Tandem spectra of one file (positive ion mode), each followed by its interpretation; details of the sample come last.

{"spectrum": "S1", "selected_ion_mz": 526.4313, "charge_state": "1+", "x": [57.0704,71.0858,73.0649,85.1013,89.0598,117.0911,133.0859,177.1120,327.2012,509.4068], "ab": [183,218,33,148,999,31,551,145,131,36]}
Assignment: Peaks explained: 85.1013 C6H13+, 71.0858 C5H11+, 57.0704 C4H9+. Tentatively CCCCCCCCCCCCCOCCOCCOCCOCCOCCOCCOCCO or a related isomer (C27H56O8, [M+NH4]+). Class: Organooxygen compounds. tR 450 s.
Candidates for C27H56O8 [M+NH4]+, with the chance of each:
- CCCCCCCCCCCCCOCCOCCOCCOCCOCCOCCOCCO, p=0.69
- CC(C)CCCCCCCCCCOCCOCCOCCOCCOCCOCCOCCO, p=0.04
- not listed, p=0.27

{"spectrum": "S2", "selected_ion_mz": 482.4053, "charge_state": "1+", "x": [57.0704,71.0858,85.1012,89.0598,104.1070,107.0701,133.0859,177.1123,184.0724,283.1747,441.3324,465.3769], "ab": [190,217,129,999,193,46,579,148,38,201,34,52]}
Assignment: Fragment formulas: 283.1747 C12H27O7+, 71.0858 C5H11+. Likely formula C25H52O7 ([M+NH4]+, ion C25H56NO7+). Class: Organooxygen compounds. tR 452 s.
Candidates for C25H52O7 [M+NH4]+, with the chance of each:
- CCCCCCCCCCCCCOCCOCCOCCOCCOCCOCCO, p=0.28
- CCCCCCCCCCCC(C)OCCOCCOCCOCCOCCOCCO (in silico), p=0.06
- not listed, p=0.66

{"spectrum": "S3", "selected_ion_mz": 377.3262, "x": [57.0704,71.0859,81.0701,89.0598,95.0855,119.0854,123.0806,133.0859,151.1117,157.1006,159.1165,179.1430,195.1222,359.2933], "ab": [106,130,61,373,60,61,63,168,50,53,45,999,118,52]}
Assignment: Tentatively 2-[2-[2-(2-tridecoxyethoxy)ethoxy]ethoxy]ethanol, CCCCCCCCCCCCCOCCOCCOCCOCCO or a related isomer (C21H44O5, [M+H]+). Class: Organooxygen compounds. A better scan would help confirm this. tR 457 s.
Candidates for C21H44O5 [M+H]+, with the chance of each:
- 2-[2-[2-(2-tridecoxyethoxy)ethoxy]ethoxy]ethanol, CCCCCCCCCCCCCOCCOCCOCCOCCO, p=0.53
- not listed, p=0.47

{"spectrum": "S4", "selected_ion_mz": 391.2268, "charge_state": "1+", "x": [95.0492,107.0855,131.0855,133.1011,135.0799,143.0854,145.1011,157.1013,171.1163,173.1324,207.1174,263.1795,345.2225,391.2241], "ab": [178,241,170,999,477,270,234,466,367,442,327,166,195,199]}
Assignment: Tentative composition C26H31O3+. tR 459 s.

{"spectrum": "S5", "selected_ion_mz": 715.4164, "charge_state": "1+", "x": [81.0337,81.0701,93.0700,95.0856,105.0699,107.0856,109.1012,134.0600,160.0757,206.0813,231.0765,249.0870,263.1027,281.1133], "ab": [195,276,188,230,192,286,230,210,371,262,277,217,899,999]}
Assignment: Fragments with one fitting formula: 107.0856 C8H11+, 95.0856 C7H11+, 81.0701 C6H9+. Formula candidates: C39H59N2O10+ (100% of fragment height). tR 460 s.

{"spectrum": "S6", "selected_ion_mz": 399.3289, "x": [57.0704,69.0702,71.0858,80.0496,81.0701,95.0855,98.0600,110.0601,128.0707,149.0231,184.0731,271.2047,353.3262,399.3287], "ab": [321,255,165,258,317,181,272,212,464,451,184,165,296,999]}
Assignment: Fragments with one fitting formula: 149.0231 C8H5O3+, 128.0707 C6H10NO2+, 81.0701 C6H9+. tR 462 s.

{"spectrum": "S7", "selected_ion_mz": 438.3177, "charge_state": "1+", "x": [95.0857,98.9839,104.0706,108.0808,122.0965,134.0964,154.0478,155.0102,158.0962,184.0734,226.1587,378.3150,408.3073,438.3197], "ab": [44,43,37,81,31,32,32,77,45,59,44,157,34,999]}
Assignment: Neutral losses: CH2O to 408.3073. Fragments with one fitting formula: 158.0962 C11H12N+, 108.0808 C7H10N+, 95.0857 C7H11+. tR 463 s.

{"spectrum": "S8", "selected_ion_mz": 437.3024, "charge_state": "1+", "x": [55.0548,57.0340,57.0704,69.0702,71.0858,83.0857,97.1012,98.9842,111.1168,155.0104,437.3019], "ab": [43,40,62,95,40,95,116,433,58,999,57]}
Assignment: Tentatively the lipid LPA O-19:1 (C22H45O6P, [M+H]+). tR 466 s.

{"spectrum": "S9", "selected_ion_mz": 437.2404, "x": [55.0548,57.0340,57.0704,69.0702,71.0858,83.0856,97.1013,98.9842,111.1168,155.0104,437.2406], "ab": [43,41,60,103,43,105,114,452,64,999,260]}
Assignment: Fragments with one fitting formula: 97.1013 C7H13+, 83.0856 C6H11+, 69.0702 C5H9+. tR 466 s.

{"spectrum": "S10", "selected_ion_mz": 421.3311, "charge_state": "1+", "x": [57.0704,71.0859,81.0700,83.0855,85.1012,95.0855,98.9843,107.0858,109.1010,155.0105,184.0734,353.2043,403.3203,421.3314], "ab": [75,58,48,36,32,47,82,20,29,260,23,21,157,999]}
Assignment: Neutral losses: H2O to 403.3203. Tentative composition C26H45O4+. This ion alone may not settle the call. tR 468 s.

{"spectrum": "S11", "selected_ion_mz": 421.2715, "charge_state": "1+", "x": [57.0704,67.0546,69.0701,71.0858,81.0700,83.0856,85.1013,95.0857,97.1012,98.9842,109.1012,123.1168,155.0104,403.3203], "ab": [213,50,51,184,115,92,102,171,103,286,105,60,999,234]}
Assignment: Assigned ions: 155.0104 C3H8O5P+, 98.9842 H4O4P+, 71.0858 C5H11+, 57.0704 C4H9+. Tentative composition C21H42O6P+. tR 473 s.
Candidates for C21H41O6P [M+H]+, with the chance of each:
- CPA(18:0/0:0), CCCCCCCCCCCCCCCCCC(=O)OCC1COP(=O)(O)O1, p=0.41
- not listed, p=0.59

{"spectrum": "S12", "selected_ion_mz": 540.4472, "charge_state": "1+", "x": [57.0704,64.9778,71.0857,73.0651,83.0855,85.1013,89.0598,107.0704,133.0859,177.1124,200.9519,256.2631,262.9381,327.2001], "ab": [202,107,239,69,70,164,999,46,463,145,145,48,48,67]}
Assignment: Tentatively CCCCCCCCCCCCCCOCCOCCOCCOCCOCCOCCOCCO or a related isomer (C28H58O8, [M+NH4]+). Class: Organooxygen compounds. tR 474 s.
Candidates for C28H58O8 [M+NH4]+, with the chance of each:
- CCCCCCCCCCCCCCOCCOCCOCCOCCOCCOCCOCCO, p=0.62
- not listed, p=0.38

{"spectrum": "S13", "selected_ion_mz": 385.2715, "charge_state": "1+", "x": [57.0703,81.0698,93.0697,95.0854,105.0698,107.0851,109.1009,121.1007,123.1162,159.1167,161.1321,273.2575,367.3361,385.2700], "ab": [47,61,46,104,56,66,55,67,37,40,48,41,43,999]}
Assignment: Fragments with one fitting formula: 121.1007 C9H13+, 107.0851 C8H11+, 95.0854 C7H11+. Formula candidates: C23H38NaO3+ (86% of fragment height). tR 476 s.

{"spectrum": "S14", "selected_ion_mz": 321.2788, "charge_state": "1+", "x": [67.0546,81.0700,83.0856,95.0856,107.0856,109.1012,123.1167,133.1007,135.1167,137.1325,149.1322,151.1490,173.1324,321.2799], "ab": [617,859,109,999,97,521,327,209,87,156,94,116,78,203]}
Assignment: Tentatively the lipid FA 20:2;O methyl ester (C21H38O3, [M+H-H2O]+). tR 477 s.

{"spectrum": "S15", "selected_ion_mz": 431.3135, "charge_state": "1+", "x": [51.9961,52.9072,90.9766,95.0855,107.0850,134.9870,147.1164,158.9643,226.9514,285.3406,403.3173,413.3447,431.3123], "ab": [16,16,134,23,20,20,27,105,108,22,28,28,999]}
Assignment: Fragments with one fitting formula: 147.1164 C11H15+, 95.0855 C7H11+. tR 478 s.

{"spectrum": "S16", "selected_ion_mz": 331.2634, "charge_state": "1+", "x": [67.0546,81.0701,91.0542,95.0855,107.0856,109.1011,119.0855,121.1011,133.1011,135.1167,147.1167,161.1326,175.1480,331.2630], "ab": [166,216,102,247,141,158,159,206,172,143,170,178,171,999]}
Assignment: Tentatively the lipid FA 22:4;O (C22H36O3, [M+H-H2O]+). tR 479 s.

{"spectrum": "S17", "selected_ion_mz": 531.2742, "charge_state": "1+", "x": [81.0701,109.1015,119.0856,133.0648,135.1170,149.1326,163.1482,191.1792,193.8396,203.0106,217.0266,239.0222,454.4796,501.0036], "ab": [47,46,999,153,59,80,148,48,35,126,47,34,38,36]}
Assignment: Fragments with one fitting formula: 163.1482 C12H19+, 149.1326 C11H17+, 119.0856 C9H11+. tR 482 s.

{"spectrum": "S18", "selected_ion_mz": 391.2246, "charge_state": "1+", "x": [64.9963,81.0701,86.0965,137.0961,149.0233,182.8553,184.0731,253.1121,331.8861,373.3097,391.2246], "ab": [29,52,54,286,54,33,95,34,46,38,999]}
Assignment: Fragments with one fitting formula: 137.0961 C9H13O+, 86.0965 C5H12N+, 81.0701 C6H9+. tR 483 s.

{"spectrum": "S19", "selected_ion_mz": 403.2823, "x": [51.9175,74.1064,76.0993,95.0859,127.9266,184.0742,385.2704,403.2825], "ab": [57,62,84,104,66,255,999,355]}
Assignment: Tentative composition C23H40NaO4+. A better scan would help confirm this. tR 483 s.

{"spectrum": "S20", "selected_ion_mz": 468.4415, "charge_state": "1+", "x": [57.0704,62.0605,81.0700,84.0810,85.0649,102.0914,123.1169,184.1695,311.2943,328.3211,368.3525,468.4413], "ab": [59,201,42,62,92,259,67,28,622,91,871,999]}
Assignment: [M+H]+ of C29H57NO3; probably CCCCCCCCCCCCCCCCCC(=O)OCCN1C(C)(C)CC(O)CC1(C)C or a near isomer. Class: Fatty Acyls. tR 483 s.
Candidates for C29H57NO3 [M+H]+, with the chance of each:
- CCCCCCCCCCCCCCCCCC(=O)OCCN1C(C)(C)CC(O)CC1(C)C, p=0.72
- not listed, p=0.28

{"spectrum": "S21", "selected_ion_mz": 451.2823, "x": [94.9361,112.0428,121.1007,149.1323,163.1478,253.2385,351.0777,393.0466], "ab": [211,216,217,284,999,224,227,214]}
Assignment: Fragments with one fitting formula: 163.1478 C12H19+, 149.1323 C11H17+, 121.1007 C9H13+. tR 484 s.

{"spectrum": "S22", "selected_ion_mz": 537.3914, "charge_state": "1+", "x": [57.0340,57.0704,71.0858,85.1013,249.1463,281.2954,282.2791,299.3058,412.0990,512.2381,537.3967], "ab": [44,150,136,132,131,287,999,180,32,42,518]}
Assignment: Fragments with one fitting formula: 85.1013 C6H13+, 71.0858 C5H11+. tR 494 s.

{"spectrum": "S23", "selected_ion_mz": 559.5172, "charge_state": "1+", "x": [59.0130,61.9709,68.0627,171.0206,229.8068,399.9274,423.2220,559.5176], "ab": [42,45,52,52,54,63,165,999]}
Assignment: Composition C34H68N2NaO2+; not identified further. This ion alone may not settle the call. tR 495 s.

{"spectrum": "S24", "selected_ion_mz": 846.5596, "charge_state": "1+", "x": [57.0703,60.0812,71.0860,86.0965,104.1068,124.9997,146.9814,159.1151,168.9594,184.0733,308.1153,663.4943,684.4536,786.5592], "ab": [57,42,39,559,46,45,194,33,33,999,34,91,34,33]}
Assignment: Fragments with one fitting formula: 86.0965 C5H12N+, 57.0703 C4H9+. tR 497 s.

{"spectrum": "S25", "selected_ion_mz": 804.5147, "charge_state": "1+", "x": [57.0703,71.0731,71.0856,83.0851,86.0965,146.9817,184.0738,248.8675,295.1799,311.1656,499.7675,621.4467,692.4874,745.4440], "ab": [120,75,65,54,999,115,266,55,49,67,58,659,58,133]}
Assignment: Fragments with one fitting formula: 86.0965 C5H12N+, 71.0856 C5H11+, 57.0703 C4H9+. tR 512 s.

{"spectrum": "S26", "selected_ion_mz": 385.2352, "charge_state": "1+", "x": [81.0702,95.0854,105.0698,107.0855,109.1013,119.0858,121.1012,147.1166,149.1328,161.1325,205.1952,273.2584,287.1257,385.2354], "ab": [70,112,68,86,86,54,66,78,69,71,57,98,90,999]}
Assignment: Tentative composition C22H34NaO4+. A better scan would help confirm this. tR 513 s.

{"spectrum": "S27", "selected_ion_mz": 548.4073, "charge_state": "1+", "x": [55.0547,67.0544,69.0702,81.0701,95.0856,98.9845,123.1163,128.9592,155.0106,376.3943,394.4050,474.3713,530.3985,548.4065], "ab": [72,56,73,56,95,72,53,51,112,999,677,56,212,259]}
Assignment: Likely the lipid LPE O-24:2 (C29H58NO6P, [M+H]+). A better scan would help confirm this. tR 514 s.

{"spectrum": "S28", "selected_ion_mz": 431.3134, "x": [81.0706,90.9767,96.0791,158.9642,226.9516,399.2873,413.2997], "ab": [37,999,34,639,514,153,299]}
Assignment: Neutral losses: CH4O to 399.2873. Composition C25H44NaO4+; not identified further. This ion alone may not settle the call. Some main peaks are unassigned, so the spectrum may be mixed. tR 518 s.

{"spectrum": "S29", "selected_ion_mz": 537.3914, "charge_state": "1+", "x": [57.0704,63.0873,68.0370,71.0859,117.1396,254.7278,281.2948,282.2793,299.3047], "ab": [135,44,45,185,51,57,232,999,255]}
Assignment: Fragments with one fitting formula: 71.0859 C5H11+. tR 522 s.

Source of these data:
Source given for the study: environmental samples
Acquired on: Q Exactive
Method: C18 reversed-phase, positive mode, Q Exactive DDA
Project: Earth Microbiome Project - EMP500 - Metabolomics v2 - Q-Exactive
